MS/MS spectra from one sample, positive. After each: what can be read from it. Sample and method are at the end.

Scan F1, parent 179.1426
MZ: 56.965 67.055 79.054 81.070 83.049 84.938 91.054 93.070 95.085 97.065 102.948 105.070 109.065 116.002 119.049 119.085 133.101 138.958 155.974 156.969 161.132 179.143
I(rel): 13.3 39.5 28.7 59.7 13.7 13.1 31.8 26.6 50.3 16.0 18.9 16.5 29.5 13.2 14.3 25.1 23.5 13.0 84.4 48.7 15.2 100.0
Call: Losses from the precursor: H2O to 161.132, C2H6O to 133.101. The ion is C12H19O+. RT 389 s.

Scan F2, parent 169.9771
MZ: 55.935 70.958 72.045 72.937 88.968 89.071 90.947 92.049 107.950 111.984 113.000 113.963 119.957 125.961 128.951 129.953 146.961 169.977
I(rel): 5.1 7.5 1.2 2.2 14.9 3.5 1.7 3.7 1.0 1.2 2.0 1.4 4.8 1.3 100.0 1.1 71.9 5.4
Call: Likely inorganic or metal-containing ion. RT 391 s.

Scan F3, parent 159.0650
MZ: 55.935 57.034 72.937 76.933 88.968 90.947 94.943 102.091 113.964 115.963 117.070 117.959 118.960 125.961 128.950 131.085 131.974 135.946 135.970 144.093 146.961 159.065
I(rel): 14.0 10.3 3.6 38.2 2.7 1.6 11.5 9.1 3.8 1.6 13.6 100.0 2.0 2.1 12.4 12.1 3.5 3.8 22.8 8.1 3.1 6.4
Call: Ion formula probably C7H11O4+. This scan alone may not settle the call. Some main peaks are unassigned, so the spectrum may be mixed. RT 392 s.

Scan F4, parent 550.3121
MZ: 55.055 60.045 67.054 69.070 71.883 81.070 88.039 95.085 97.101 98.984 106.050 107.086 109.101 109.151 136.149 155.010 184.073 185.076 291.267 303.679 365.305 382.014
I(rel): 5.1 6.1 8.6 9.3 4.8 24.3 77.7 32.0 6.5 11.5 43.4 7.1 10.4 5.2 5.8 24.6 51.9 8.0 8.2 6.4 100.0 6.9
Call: Likely the lipid LPS 20:2 (C26H48NO9P, [M+H]+). RT 388 s.

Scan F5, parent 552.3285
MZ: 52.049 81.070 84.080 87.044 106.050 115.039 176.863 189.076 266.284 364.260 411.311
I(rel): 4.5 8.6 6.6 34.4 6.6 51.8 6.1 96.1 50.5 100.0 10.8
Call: Losses from the precursor: C2H8NO4P to 411.311. Ion formula probably C26H51NO9P+. RT 391 s.

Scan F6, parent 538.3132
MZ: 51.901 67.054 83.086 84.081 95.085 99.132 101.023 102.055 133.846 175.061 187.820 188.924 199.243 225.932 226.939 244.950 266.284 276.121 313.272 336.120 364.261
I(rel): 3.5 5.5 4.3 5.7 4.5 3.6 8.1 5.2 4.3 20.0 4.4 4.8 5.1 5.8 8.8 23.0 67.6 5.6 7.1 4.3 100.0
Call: Likely the lipid PE 20:1;O (C25H48NO9P, [M+H]+). This scan alone may not settle the call. RT 390 s.

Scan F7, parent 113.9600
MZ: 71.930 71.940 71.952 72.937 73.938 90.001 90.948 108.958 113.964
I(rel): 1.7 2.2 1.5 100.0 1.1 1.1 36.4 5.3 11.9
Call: Likely inorganic or metal-containing ion. RT 391 s.

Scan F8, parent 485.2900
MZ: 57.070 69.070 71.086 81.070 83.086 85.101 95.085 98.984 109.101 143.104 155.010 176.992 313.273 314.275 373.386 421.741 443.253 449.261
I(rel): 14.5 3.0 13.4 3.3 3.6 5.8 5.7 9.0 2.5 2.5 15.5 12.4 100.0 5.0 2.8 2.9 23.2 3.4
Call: Fragments with one fitting formula: 85.101 C6H13+, 71.086 C5H11+, 57.070 C4H9+. No confident formula. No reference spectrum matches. RT 391 s.

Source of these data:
Organism: Mus musculus
MS platform: Q Exactive
Preparation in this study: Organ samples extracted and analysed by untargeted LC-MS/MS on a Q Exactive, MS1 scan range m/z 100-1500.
Sample metadata: sex: female
Dataset: ABX 3D Mouse Plates 22-28
